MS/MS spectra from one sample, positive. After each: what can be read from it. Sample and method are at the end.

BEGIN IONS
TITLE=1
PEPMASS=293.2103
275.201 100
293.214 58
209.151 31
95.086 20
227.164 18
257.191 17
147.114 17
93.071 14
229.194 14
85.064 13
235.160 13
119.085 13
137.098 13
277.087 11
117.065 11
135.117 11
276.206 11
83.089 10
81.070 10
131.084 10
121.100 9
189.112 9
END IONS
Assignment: Losses from the precursor: CH2O2 + H2O to 229.194. Small ions: 135.117 C10H15+, 119.085 C9H11+, 95.086 C7H11+, 93.071 C7H9+, 81.070 C6H9+. No confident formula. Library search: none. It comes off at 270 s.

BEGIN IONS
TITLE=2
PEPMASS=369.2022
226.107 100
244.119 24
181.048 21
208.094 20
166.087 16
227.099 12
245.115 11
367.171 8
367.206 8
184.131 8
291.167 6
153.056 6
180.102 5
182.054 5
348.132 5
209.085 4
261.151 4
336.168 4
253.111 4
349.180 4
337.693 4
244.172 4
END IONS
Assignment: Candidate ion formulas, none certain: C18H29N2O6+ (score 0.24, explains 65%). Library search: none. It comes off at 164 s.

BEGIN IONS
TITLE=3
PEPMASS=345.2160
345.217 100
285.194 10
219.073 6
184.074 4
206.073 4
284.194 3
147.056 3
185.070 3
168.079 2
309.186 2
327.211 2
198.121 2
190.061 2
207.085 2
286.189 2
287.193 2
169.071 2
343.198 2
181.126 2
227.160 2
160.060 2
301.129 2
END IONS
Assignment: Losses from the precursor: C2H4O2 to 285.194. No confident formula. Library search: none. It comes off at 217 s.

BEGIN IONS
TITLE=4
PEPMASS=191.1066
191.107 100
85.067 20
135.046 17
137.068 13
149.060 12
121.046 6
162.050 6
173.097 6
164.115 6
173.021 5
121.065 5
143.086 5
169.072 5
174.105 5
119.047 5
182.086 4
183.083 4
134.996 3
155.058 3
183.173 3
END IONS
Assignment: Tentative composition C12H15O2+. It comes off at 195 s.

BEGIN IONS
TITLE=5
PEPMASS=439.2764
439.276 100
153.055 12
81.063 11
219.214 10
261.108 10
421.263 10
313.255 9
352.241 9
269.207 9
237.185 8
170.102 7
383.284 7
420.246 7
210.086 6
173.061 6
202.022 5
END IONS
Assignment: Composition C21H40N2NaO6+; not identified further. Another ion of the same compound would help confirm this. It comes off at 270 s.

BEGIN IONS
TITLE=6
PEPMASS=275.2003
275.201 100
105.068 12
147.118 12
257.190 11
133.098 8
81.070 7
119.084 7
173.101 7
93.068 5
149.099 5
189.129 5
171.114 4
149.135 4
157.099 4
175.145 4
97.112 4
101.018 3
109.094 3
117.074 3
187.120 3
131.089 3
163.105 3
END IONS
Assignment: Composition C18H27O2+; not identified further. It comes off at 274 s.

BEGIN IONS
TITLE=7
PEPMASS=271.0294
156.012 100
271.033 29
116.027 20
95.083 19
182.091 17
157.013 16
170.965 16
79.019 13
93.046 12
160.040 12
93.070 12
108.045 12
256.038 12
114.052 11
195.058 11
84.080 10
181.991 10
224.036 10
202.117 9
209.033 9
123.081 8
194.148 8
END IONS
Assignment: Small ions: 93.070 C7H9+. No confident formula. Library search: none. It comes off at 141 s.

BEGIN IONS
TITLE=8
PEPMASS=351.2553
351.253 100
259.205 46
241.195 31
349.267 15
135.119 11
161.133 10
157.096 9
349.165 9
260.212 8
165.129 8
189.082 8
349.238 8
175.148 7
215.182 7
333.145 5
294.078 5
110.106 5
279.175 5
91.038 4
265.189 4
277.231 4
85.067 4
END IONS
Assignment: Tentative composition C21H35O4+. A better scan would help confirm this. (p = 0.80). It comes off at 244 s.
Peaks:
351.253 = precursor
260.212 = C18H28O+•
259.205 = C18H27O+
241.195 = C18H25+
175.148 = C13H19+
161.133 = C12H17+
91.038 = C3H7O3+
